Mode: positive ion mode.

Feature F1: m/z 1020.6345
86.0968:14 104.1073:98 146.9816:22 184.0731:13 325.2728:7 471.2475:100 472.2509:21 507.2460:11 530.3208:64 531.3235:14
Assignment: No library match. No confident formula. By mass alone: 104.1073 C5H14NO+, 86.0968 C5H12N+. Retention 960 s.

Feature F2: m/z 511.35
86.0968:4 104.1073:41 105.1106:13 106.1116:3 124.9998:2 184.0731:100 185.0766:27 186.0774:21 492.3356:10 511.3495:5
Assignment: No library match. No confident formula. By mass alone: 104.1073 C5H14NO+. Retention 961 s.

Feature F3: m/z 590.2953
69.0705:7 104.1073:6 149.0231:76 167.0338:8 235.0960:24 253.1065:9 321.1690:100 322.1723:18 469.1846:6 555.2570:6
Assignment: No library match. No confident formula. By mass alone: 104.1073 C5H14NO+, 69.0705 C5H9+. Retention 962 s.

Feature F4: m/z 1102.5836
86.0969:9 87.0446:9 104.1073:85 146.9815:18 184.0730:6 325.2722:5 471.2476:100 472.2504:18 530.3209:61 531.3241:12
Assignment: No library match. No confident formula. By mass alone: 104.1073 C5H14NO+, 87.0446 C4H7O2+, 86.0969 C5H12N+. Retention 964 s.

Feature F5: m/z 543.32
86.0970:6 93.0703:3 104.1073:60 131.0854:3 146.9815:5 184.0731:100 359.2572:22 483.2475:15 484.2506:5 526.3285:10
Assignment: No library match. No confident formula. By mass alone: 104.1073 C5H14NO+, 86.0970 C5H12N+. Retention 967 s.

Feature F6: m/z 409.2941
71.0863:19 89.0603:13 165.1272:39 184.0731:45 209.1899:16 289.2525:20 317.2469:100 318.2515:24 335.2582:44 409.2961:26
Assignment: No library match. No confident formula. By mass alone: 89.0603 C4H9O2+, 71.0863 C5H11+. Retention 967 s.

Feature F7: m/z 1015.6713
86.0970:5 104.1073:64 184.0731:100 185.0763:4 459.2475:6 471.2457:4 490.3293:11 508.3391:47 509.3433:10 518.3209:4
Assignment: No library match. No confident formula. By mass alone: 104.1073 C5H14NO+, 86.0970 C5H12N+. Retention 972 s.

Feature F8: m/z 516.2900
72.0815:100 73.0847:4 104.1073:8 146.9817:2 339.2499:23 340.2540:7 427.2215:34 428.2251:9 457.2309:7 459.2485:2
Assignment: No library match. No confident formula. By mass alone: 104.1073 C5H14NO+, 72.0815 C4H10N+. Retention 973 s.

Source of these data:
Sample origin: Theonella swinhoei
Acquired on: Q Exactive
Preparation in this study: Sponge extracts analysed by LC-MS on a Q Exactive; extraction phases and collision energy settings varied between runs.
Material: sponge tissue
Data set: Theonella swinhoei (white chemotype)
MassIVE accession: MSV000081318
